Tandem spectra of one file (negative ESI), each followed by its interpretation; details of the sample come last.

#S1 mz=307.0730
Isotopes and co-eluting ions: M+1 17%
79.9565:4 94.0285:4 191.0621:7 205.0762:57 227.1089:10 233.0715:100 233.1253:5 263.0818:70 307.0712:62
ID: [M-H]- of C17H12N2O4, probably Flazin, O=C(O)c1cc2c([nH]c3ccccc32)c(-c2ccc(CO)o2)n1. Estimated probability 0.74. Elutes at 6.0 min. CE 40.
Possible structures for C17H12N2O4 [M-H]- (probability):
  0.74 Flazin, O=C(O)c1cc2c([nH]c3ccccc32)c(-c2ccc(CO)o2)n1
  0.26 not listed
Peak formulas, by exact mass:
  94.0285 C5H4NO-
  205.0762 C14H9N2- (C3H2O4 lost)
  233.0715 C15H9N2O- (C2H2O3 lost)
  263.0818 C16H11N2O2- (CO2 lost)
  307.0712 C17H11N2O4- (precursor)

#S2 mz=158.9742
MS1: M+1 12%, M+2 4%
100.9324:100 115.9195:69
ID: Likely inorganic or metal-containing ion. Estimated probability 0.80. Elutes at 6.0 min. CE 40.

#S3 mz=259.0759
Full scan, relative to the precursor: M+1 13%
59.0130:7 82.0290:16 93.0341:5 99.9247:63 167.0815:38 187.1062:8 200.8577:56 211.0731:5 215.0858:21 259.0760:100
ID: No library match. No confident formula. Mass differences fit CO2 to 215.0858. Fragments with one fitting formula: 82.0290 C4H4NO-, 59.0130 C2H3O2-. Elutes at 6.0 min. CE 40.

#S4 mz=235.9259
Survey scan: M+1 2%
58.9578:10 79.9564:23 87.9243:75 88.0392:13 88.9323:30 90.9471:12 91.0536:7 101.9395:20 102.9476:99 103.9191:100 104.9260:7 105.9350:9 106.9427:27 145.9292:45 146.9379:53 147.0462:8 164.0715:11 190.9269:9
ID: Likely inorganic or metal-containing ion. Estimated probability 0.80. Elutes at 6.0 min. CE 40.

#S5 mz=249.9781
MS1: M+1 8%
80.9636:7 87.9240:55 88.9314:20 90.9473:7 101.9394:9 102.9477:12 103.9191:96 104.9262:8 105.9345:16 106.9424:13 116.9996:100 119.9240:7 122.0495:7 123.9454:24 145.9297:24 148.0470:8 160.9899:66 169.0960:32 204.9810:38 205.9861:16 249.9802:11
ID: Likely iron adduct ion: FeC7H6N4O3-. Estimated probability 0.63. Elutes at 6.0 min. CE 40.

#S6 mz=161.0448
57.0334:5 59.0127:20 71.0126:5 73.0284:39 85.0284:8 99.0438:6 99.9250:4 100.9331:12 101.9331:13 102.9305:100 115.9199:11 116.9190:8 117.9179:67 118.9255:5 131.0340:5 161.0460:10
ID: Tentative composition C6H9O5-. Much of the strong signal is not assigned to this ion. The spectrum may be mixed. Elutes at 6.0 min. CE 40.

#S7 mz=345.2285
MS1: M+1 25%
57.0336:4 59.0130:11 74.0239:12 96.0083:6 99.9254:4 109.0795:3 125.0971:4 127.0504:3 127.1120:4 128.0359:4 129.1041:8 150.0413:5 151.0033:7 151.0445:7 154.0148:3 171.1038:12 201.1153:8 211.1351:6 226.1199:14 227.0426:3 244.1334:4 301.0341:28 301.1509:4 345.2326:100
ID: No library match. No confident formula. Fragments with one fitting formula: 125.0971 C8H13O-, 96.0083 C4H2NO2-, 74.0239 C2H4NO2-, 59.0130 C2H3O2-, 57.0336 C3H5O-. Elutes at 6.0 min. CE 40.

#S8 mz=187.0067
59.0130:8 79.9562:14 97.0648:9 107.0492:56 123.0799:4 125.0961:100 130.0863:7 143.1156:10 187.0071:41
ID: Ion C7H7O4S-, likely [M-H]- of C7H8O4S; structure open. The spectrum may be mixed. Elutes at 6.0 min. CE 40.

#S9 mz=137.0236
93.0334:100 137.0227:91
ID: Ion C7H5O3-, likely [M-H]- of C7H6O3; structure open. Estimated probability 0.94. Elutes at 6.0 min. CE 40.
Possible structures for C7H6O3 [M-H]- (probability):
  0.30 Salicylic acid, O=C(O)c1ccccc1O
  0.07 4-Hydroxybenzoic acid, O=C(O)c1ccc(O)cc1
  0.04 3,4-Dihydroxybenzaldehyde, O=Cc1ccc(O)c(O)c1
  0.59 not listed
Peak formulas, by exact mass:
  93.0334 C6H5O- (CO2 lost)
  137.0227 C7H5O3- (precursor)

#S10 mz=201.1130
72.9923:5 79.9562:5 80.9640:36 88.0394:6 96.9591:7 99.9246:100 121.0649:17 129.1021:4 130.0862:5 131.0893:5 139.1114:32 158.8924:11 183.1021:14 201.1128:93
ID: The ion is C10H17O4-. May be an in-source fragment. The spectrum may be mixed. Elutes at 6.0 min. CE 40.

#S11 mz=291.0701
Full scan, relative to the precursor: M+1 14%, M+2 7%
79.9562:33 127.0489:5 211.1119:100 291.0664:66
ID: Tentative composition C15H15O4S-. Estimated probability 0.52. Elutes at 6.0 min. CE 40.
Peak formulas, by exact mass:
  211.1119 C15H15O- (SO3 lost)
  291.0664 C15H15O4S- (precursor)

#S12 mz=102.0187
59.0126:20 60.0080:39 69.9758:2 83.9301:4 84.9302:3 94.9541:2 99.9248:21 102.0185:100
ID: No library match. No confident formula. Mass differences fit C2H2O to 60.0080, HNCO to 59.0126. Fragments with one fitting formula: 59.0126 C2H3O2-. The spectrum may be mixed. Elutes at 6.0 min. CE 40.

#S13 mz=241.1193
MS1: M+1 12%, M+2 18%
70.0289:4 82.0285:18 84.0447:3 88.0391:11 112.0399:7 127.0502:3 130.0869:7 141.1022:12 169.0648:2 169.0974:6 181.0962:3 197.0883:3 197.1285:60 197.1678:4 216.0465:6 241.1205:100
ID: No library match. Candidate ion formulas, none certain: C11H17N2O4- (score 0.85, explains 81%). Top candidate: [M-H]- of C11H18N2O4. If C11H17N2O4-: main product ions: 197.1285 C10H17N2O2-, 181.0962 C9H13N2O2-, 169.0974 C8H13N2O2-, 141.1022 C7H13N2O-, 130.0869 C6H12NO2-, 127.0502 C5H7N2O2-, 112.0399 C5H6NO2-, 88.0391 C3H6NO2-, 84.0447 C4H6NO-, 82.0285 C4H4NO-, 70.0289 C3H4NO-. Mass differences fit CO2 to 197.1285. Elutes at 6.0 min. CE 40.

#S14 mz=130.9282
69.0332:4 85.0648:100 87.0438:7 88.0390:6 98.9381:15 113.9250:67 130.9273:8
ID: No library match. No confident formula. The spectrum may be mixed. Elutes at 6.0 min. CE 40.

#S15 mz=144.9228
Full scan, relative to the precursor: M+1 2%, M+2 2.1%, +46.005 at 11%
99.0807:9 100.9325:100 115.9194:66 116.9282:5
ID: Likely inorganic or metal-containing ion. Estimated probability 0.80. Elutes at 6.0 min. CE 40.
